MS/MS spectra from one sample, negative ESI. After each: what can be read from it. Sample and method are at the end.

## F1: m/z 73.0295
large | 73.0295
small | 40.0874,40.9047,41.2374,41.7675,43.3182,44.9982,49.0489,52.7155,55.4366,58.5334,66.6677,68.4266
The ion is C3H5O2-. tR 4.3 min. CE 77.

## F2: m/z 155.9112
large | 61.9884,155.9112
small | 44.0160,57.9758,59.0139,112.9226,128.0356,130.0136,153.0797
Likely inorganic or metal-containing ion. Confidence 0.80. tR 4.3 min. CE 77.

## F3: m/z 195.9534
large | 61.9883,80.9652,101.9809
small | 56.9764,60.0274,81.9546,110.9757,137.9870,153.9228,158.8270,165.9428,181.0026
Likely inorganic or metal-containing ion. Confidence 0.80. tR 4.2 min. CE 77.

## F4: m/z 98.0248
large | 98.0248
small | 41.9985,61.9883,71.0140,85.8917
Tentative composition C4H4NO2-. tR 4.2 min. CE 77.

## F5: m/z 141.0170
large | 59.0138 [C2H3O2- loss of C2H3NaO2]
small | 141.0169 [C4H6NaO4- precursor]
Ion C4H6NaO4-, likely [M+Na-2H]- of C4H8O4; structure open. Another ion of the same compound would help confirm this. Confidence 0.92. tR 4.3 min. CE 77.

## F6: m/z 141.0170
large | 59.0139 [C2H3O2- loss of C2H3NaO2]
Tentative composition C4H6NaO4-. Another ion of the same compound would help confirm this. Confidence 0.86. tR 4.2 min. CE 77.

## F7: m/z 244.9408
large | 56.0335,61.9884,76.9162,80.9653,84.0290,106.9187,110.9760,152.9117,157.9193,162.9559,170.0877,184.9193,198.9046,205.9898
Likely inorganic or metal-containing ion. Confidence 0.80. The spectrum may be mixed. tR 4.2 min. CE 77.

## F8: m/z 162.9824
large | 61.9883,80.9652,118.9926 [C2F5- loss of CO2]
small | 47.9686,53.0375,59.0139,68.0256,99.0068,119.0505,120.9450,121.0888,135.0503
Tentative composition C3F5O2-. The call may need more than this one scan. Confidence 0.69. tR 4.2 min. CE 77.

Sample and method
Sample origin: Mus musculus
Instrument: Thermo orbitrap exploris 240
Sample: time: 24 h; genotype: MBC knockout; treatment: 13C-labelled BCAA (Leu, Ile, Val) tracer; material: differentiated brown adipocytes; Cell; chromatography: HILIC; ACQUITY UPLC BEH Amide (100 × 2.1mm, 1.7um)
Study: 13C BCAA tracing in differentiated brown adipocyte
